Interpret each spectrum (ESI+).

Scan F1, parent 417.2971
{"MZ": [81.0703, 93.0709, 95.0861, 97.1018, 106.0509, 107.0854, 109.1006, 111.0804, 116.0353, 119.0861, 121.1030, 133.0648, 135.0834, 135.1187, 145.0619, 145.1001, 147.1209, 149.1333, 157.1026, 163.0725, 177.0915, 191.1081, 219.2099, 237.2228, 238.2275, 245.0695, 266.2500, 309.1763, 312.2532, 317.1707, 329.1983, 381.2791, 397.3101, 414.2625, 415.2567, 415.3022], "rel_int": [7, 6, 8, 8, 30, 7, 8, 7, 14, 10, 13, 7, 7, 7, 67, 6, 7, 9, 7, 24, 11, 6, 13, 29, 9, 7, 22, 13, 7, 7, 8, 12, 7, 17, 29, 100], "annotation": ["C6H9+", "C7H9+", "C7H11+", "C7H13+", "C3H8NO3+", "C8H11+", "C8H13+", "C7H11O+", "C4H6NO3+", "C9H11+", "C9H13+", "C9H9O+", "", "C10H15+", "C5H9N2O3+", "C11H13+", "", "C11H17+", "C12H13+", "C5H11N2O4+", "C11H13O2+", "C12H15O2+", "C16H27+", "C16H29O+", "", "", "C17H32NO+", "", "C18H34NO3+", "C14H25N2O6+", "C17H29O6+", "C21H37N2O4+", "", "", "", ""]}
Best ion formula, uncertain: C21H41N2O6+. This scan alone may not settle the call. Retention 6.3 min.
Chance of each structure for C21H40N2O6 [M+H]+: CCCCCCCCCCCCCC(O)CC(=O)NCC(=O)NC(CO)C(=O)O (in silico), p=11%; CC(C)CCCCCCCCCCC(O)CC(=O)NCC(=O)NC(CO)C(=O)O (in silico), p=3%; none of these, p=86%

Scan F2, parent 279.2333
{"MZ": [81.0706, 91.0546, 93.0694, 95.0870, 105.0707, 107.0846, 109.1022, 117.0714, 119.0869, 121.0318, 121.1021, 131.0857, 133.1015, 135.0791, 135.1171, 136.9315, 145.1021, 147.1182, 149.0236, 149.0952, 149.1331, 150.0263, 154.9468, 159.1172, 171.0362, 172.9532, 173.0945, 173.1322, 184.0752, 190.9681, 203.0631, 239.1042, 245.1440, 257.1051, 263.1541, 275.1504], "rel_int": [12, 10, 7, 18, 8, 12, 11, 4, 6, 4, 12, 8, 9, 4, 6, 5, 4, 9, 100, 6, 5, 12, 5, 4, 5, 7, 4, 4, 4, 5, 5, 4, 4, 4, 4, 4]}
Best ion formula, uncertain: C18H31O2+. Much of the strong signal is not assigned to this ion. Retention 6.3 min.

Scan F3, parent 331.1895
{"MZ": [93.0704, 95.0853, 105.0347, 107.0855, 109.1018, 119.0391, 119.0869, 121.1006, 133.1035, 135.0456, 137.1028, 147.1183, 149.0231, 149.0609, 150.0653, 163.0750, 165.0940, 181.0493, 189.1316, 191.0651, 193.1234, 194.1168, 203.0682, 217.0781, 230.0417, 245.0659, 247.0885, 263.0783, 293.1922, 311.1951, 312.1966, 314.2117, 329.1622, 329.2063, 331.1888], "rel_int": [4, 6, 19, 7, 4, 2, 7, 4, 3, 6, 3, 6, 3, 71, 4, 4, 3, 3, 3, 3, 2, 3, 5, 3, 3, 4, 3, 3, 3, 3, 3, 3, 3, 5, 100], "annotation": ["C7H9+", "C7H11+", "C7H5O+", "C8H11+", "C8H13+", "", "C9H11+", "C9H13+", "", "C8H7O2+", "", "C11H15+", "", "C9H9O2+", "", "C10H11O2+", "", "C9H9O4+", "", "", "", "", "C12H11O3+", "", "", "", "", "", "", "", "", "", "", "", "C20H27O4+ precursor"]}
Best ion formula, uncertain: C20H27O4+. Retention 6.4 min.

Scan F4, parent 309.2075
{"MZ": [123.0447, 165.0919, 166.0962, 179.1067, 193.1237, 194.1278], "rel_int": [10, 38, 4, 6, 100, 10], "annotation": ["C7H7O2+", "C10H13O2+", "", "C11H15O2+", "C12H17O2+", ""]}
Best ion formula, uncertain: C18H29O4+. This scan alone may not settle the call. Retention 6.4 min.

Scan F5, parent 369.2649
{"MZ": [79.0554, 81.0343, 81.0701, 91.0546, 93.0710, 95.0498, 95.0861, 105.0709, 107.0861, 109.1023, 119.0858, 121.1021, 133.1018, 135.1180, 147.1189, 149.0975, 149.1342, 151.1124, 153.0940, 157.1012, 161.0990, 161.1337, 163.1148, 165.1285, 175.1141, 175.1507, 193.1232, 235.1720, 249.2231, 259.2062, 277.2185, 278.2215, 311.1928, 329.2007, 351.2563, 353.2503], "rel_int": [12, 30, 16, 20, 24, 21, 25, 25, 41, 17, 21, 21, 41, 22, 31, 14, 15, 100, 14, 14, 17, 19, 15, 34, 19, 19, 77, 51, 24, 13, 65, 14, 14, 14, 13, 13], "annotation": ["C6H7+", "C5H5O+", "C6H9+", "C7H7+", "C7H9+", "C6H7O+", "C7H11+", "C8H9+", "C8H11+", "C8H13+", "C9H11+", "C9H13+", "C10H13+", "C10H15+", "", "C10H13O+", "C11H17+", "C10H15O+", "", "C12H13+", "", "C12H17+", "", "C11H17O+", "", "", "C12H17O2+", "C15H23O2+", "C17H29O+", "C18H27O+", "C18H29O2+", "", "", "", "C21H35O4+", ""]}
Probably MG 18:3;O, C21H36O5, as [M+H]+. Retention 6.4 min.

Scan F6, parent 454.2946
{"MZ": [155.0118, 239.2373, 282.2809, 283.2844, 313.2755, 314.2789], "rel_int": [6, 3, 16, 4, 100, 24], "annotation": ["", "", "C18H36NO+", "", "C19H37O3+", ""]}
Probably LPE 16:0, C21H44NO7P, as [M+H]+. Retention 6.4 min.

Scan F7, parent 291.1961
{"MZ": [91.0556, 93.0715, 95.0506, 95.0836, 105.0463, 105.0702, 107.0515, 107.0868, 119.0857, 121.1028, 133.0997, 135.1184, 136.9302, 145.1032, 147.0768, 147.1177, 149.0994, 149.1338, 151.1141, 153.0235, 154.9434, 163.1152, 165.0921, 166.0921, 173.1339, 179.1454, 189.0446, 190.9671, 193.1248, 231.0516, 243.0945, 249.2339, 263.0626, 263.0849, 274.1849, 291.1969], "rel_int": [6, 9, 8, 5, 5, 11, 9, 11, 5, 7, 5, 5, 8, 6, 4, 9, 13, 7, 14, 4, 8, 4, 100, 6, 5, 7, 4, 5, 9, 5, 6, 5, 4, 5, 6, 9], "annotation": ["C7H7+", "C7H9+", "C6H7O+", "C7H11+", "", "C8H9+", "", "C8H11+", "C9H11+", "C9H13+", "C10H13+", "C10H15+", "", "", "", "C11H15+", "", "C11H17+", "", "", "", "", "C10H13O2+", "", "C13H17+", "", "", "", "", "", "", "", "", "", "", "C18H27O3+ precursor"]}
Best ion formula, uncertain: C18H27O3+. Retention 6.4 min.

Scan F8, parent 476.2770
{"MZ": [95.0866, 107.0871, 109.1017, 120.9670, 121.1034, 133.1017, 135.1178, 145.9986, 165.0934, 176.9921, 195.0038, 308.2983, 313.2762, 314.2791, 339.2917, 353.2696, 405.1644, 415.2231, 415.3227, 416.2255, 423.1754, 433.2349, 434.2385, 435.2394, 449.2029, 473.2546, 473.2862, 473.3493, 474.2963, 474.3543, 476.2777], "rel_int": [4, 3, 3, 9, 3, 3, 4, 3, 9, 4, 12, 6, 39, 9, 15, 4, 8, 11, 4, 4, 5, 100, 27, 3, 4, 5, 9, 4, 4, 9, 12], "annotation": ["", "", "", "C2H2O4P+", "", "", "C10H15+", "", "", "", "", "C20H38NO+", "C19H37O3+", "", "", "", "", "C19H37NaO6P+", "", "", "", "C19H39NaO7P+", "", "", "", "", "", "", "", "", "C21H44NNaO7P+ precursor"]}
Probably LPE 16:0, C21H44NO7P, as [M+Na]+. Retention 6.5 min.

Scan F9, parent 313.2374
{"MZ": [79.0546, 81.0720, 83.0868, 91.0540, 93.0709, 95.0856, 105.0350, 107.0872, 109.1027, 119.0849, 123.1177, 125.0591, 131.0882, 133.1019, 135.1190, 145.1028, 147.1186, 149.0607, 150.0631, 154.1243, 156.1763, 161.1346, 217.0765, 227.0582, 245.0744, 293.1786, 311.1906, 313.2373], "rel_int": [2, 3, 3, 2, 5, 3, 15, 3, 2, 2, 2, 2, 2, 2, 3, 3, 2, 48, 4, 2, 2, 2, 1, 2, 2, 2, 6, 100], "annotation": ["", "", "C6H11+", "", "C7H9+", "C7H11+", "C7H5O+", "C8H11+", "C8H13+", "", "", "", "", "", "", "C11H13+", "C11H15+", "C9H9O2+", "", "", "", "", "", "", "", "", "", "C18H33O4+ precursor"]}
Best ion formula, uncertain: C18H33O4+. This scan alone may not settle the call. Retention 6.5 min.

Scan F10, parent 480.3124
{"MZ": [81.0720, 83.0862, 85.1018, 89.0605, 95.0869, 98.9866, 107.0835, 109.1022, 119.0863, 121.1039, 123.1189, 131.0871, 133.0904, 135.1189, 145.1041, 149.0986, 149.1354, 155.0122, 159.1190, 161.1365, 165.0942, 173.0251, 191.1081, 203.1441, 265.2576, 271.2129, 308.2995, 309.3031, 313.2787, 339.2931, 340.2963, 365.3220, 383.3336, 477.3225, 478.3251, 480.3086], "rel_int": [9, 5, 6, 7, 12, 6, 5, 12, 5, 6, 5, 4, 6, 8, 5, 5, 5, 9, 6, 5, 15, 7, 5, 4, 4, 5, 14, 4, 31, 100, 24, 5, 5, 49, 32, 10], "annotation": ["", "C6H11+", "C6H13+", "C4H9O2+", "C7H11+", "", "", "C8H13+", "C9H11+", "", "", "C10H11+", "", "", "", "", "", "", "", "", "", "", "C12H15O2+", "C14H19O+", "", "", "", "", "", "C21H39O3+", "", "C20H46O3P+", "", "", "", "C23H47NO7P+ precursor"]}
Tentatively the lipid LPE 18:1 (C23H46NO7P, [M+H]+). Retention 6.6 min.

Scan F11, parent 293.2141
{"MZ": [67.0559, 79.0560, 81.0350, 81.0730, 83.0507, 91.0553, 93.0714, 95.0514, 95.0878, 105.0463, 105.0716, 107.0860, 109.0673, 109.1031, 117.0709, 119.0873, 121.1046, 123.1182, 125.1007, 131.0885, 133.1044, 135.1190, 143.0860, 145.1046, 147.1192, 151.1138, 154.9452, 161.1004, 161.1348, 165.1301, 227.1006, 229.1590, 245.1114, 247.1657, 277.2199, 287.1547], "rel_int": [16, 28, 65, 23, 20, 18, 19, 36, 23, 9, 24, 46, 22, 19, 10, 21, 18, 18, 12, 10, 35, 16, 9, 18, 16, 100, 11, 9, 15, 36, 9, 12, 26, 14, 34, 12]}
Best ion formula, uncertain: C18H29O3+. Much of the strong signal is not assigned to this ion. Retention 6.8 min.

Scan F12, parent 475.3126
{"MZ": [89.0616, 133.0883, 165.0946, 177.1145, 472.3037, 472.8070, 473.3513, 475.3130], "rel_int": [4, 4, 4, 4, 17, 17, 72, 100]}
Best ion formula, uncertain: C27H43N2O5+. This spectrum alone may not be enough to confirm it. Retention 7.2 min.

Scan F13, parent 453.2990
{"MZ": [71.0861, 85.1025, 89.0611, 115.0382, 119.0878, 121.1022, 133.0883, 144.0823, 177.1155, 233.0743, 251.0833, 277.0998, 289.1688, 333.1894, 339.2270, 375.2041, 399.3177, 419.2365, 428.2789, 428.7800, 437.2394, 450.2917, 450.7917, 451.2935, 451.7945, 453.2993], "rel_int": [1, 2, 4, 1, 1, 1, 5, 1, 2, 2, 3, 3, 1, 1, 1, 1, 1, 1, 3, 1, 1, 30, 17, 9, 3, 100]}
Best ion formula, uncertain: C27H42NaO4+. This ion alone may not settle the call. Retention 7.2 min.

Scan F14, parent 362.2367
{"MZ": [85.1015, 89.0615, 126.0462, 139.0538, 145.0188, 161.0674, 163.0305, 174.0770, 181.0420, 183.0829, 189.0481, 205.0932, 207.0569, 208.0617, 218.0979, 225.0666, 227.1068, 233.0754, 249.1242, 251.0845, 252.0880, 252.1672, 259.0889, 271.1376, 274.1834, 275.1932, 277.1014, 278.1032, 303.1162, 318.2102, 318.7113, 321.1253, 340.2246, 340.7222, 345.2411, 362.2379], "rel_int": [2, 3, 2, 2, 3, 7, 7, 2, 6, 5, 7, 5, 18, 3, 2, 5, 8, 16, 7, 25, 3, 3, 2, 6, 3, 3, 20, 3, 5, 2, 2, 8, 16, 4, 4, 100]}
Likely calcium adduct ion: CaC17H39N2OCl+. Retention 7.4 min.

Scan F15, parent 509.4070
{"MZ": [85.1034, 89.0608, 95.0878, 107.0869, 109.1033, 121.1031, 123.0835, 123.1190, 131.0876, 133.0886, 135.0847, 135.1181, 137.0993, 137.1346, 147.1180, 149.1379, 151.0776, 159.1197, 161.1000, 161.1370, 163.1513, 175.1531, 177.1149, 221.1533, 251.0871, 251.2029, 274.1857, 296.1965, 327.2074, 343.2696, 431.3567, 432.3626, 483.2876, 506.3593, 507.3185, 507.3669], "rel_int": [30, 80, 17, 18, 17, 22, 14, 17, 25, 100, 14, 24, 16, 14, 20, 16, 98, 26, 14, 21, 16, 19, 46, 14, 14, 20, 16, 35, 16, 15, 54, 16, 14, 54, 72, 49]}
Best ion formula, uncertain: C27H57O8+. This scan alone may not settle the call. Much of the strong signal is not assigned to this ion. Retention 7.5 min.

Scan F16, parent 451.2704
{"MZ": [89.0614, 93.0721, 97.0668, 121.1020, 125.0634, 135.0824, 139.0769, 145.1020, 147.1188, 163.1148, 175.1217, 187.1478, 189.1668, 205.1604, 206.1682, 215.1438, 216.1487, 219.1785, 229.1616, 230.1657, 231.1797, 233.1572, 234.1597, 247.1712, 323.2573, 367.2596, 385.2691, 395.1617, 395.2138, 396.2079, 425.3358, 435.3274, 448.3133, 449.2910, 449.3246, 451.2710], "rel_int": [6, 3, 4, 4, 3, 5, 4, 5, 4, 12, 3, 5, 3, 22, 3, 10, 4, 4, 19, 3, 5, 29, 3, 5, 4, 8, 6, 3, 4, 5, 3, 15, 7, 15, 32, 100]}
Best ion formula, uncertain: C25H39O7+. Retention 7.8 min.

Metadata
Organism: Homo sapiens
Mass spectrometer: impact
Material: Urine
Method: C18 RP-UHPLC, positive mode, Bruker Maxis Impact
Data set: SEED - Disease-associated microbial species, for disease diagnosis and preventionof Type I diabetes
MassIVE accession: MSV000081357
